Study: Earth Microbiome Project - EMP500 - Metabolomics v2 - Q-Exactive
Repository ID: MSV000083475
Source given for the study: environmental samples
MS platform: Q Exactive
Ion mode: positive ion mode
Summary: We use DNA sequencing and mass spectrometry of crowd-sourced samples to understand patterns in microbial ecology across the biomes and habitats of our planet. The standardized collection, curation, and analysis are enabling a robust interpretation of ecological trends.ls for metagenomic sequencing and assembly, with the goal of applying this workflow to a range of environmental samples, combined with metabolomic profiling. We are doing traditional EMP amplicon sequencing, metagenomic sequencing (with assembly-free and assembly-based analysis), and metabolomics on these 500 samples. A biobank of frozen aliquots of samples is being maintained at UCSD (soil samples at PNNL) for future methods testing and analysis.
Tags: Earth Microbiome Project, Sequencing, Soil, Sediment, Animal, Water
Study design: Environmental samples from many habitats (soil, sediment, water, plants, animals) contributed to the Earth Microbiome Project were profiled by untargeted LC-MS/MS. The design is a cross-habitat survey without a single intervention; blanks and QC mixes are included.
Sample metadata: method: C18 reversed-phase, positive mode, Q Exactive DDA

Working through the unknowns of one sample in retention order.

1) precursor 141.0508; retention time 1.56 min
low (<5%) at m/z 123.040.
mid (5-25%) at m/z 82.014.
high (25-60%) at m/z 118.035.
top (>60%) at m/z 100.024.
Probably not a sample metabolite as such: magnesium adduct ion, MgC4H9N2O2+. Estimated probability 0.76.

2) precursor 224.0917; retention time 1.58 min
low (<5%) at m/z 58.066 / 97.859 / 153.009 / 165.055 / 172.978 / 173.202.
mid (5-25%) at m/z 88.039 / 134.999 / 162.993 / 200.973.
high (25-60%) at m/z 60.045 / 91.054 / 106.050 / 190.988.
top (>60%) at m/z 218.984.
C11H14NO4+; most likely C11H13NO4 as [M+H]+. No structure assigned. Likely class: Carboxylic acids and derivatives. Estimated probability 0.97.
Ranked candidates for C11H13NO4 [M+H]+: phenylacetylserine, O=C(Cc1ccccc1)NC(CO)C(=O)O: 0.13; none of these: 0.87

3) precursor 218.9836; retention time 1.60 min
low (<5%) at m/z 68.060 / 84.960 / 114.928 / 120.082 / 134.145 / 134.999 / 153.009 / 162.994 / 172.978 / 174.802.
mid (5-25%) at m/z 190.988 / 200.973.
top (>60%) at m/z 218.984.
Losses from the precursor: H2O to 200.973, CO to 190.988, CH2O2 to 172.978. Ion formula probably C7H4N2NaO3S+. The call may need more than this one scan. Estimated probability 0.69.

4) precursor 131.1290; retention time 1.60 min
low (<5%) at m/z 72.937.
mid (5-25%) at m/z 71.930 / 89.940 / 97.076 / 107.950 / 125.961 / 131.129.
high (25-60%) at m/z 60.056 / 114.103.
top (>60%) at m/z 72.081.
Losses from the precursor: NH3 to 114.103. Ion formula probably C5H15N4+. This ion alone may not settle the call. Estimated probability 0.86.

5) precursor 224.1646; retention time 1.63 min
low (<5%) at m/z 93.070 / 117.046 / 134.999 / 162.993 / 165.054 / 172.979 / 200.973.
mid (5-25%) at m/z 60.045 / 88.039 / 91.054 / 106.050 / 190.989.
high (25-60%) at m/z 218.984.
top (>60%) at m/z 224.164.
Ion formula probably C13H22NO2+. This ion alone may not settle the call.

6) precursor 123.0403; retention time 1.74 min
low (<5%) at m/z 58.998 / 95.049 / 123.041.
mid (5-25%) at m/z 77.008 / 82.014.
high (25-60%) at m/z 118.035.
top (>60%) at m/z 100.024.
Probably not a sample metabolite as such: magnesium adduct ion, MgC4H7N2O+. Estimated probability 0.89.

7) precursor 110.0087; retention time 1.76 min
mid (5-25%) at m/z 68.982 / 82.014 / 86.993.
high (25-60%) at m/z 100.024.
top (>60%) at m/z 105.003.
Probably not a sample metabolite as such: magnesium adduct ion, MgC3H4NO2+. Estimated probability 0.96.

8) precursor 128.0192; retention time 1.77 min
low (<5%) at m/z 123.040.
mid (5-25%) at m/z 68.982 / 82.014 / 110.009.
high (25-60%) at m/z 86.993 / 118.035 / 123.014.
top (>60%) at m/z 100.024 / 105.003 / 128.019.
Probably not a sample metabolite as such: magnesium adduct ion, MgC3H6NO3+. Estimated probability 0.73.

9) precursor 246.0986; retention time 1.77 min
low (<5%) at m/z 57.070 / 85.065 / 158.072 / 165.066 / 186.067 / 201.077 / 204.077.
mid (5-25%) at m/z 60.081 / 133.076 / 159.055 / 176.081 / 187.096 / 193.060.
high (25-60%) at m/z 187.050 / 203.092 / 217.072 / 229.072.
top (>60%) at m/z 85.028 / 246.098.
Losses from the precursor: NH3 to 229.072, HNCO to 203.092. Tentatively N=C1NC(=O)C(=C2CCNC(=O)c3[nH]ccc32)N1 or a related isomer (C11H11N5O2, [M+H]+). Estimated probability 0.51.
Ranked candidates for C11H11N5O2 [M+H]+: N=C1NC(=O)C(=C2CCNC(=O)c3[nH]ccc32)N1: 0.48; NC1=NC(=C2CNC(=O)c3[nH]ccc3C2)C(=O)N1: 0.06; none of these: 0.46

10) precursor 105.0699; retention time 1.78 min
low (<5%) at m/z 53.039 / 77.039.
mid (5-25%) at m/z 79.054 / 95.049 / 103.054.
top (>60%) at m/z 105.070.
Ion formula C8H9+; adduct and structure open.

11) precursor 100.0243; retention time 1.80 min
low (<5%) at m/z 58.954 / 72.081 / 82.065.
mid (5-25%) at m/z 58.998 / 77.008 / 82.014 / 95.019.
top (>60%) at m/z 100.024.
Probably not a sample metabolite as such: magnesium adduct ion, MgC2H6NO2+. Estimated probability 0.88.

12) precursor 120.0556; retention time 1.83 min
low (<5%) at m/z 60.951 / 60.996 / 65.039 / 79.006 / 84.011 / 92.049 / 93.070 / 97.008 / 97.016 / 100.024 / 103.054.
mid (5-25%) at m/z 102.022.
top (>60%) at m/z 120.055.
[M+H]+ of C6H5N3; best candidate, uncertain: Benzotriazole, c1ccc2n[nH]nc2c1. Estimated probability 0.67.
Ranked candidates for C6H5N3 [M+H]+: Benzotriazole, c1ccc2n[nH]nc2c1: 0.67; none of these: 0.33

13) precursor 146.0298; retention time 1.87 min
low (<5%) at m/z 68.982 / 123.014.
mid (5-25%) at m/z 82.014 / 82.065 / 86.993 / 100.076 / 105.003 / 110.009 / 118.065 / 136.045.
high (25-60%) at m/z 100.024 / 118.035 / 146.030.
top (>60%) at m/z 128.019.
Probably not a sample metabolite as such: magnesium adduct ion, MgC3H8NO4+. Estimated probability 0.95.

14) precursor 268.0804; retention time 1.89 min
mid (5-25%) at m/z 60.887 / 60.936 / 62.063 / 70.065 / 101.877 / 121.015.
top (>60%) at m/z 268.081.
Ion formula probably C11H11N5NaO2+. This ion alone may not settle the call.

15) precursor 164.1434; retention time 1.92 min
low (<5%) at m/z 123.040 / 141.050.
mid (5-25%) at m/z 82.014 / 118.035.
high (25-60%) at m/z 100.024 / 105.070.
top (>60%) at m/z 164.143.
Losses from the precursor: C3H9N to 105.070. Ion formula C11H18N+; adduct and structure open.

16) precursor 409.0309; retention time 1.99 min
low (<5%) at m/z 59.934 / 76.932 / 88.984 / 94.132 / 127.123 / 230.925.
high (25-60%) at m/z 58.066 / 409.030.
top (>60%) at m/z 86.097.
Low-mass fragments fit 86.097 C5H12N+, 58.066 C3H8N+. Commonly read as 86.097 (leucine or isoleucine immonium), though other structures fit. Formula candidates: C11H15N4O9P2+ 0.68; C18H19BrClN2O2+ 0.17. Top candidate: [M+H]+ of C11H14N4O9P2. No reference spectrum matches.
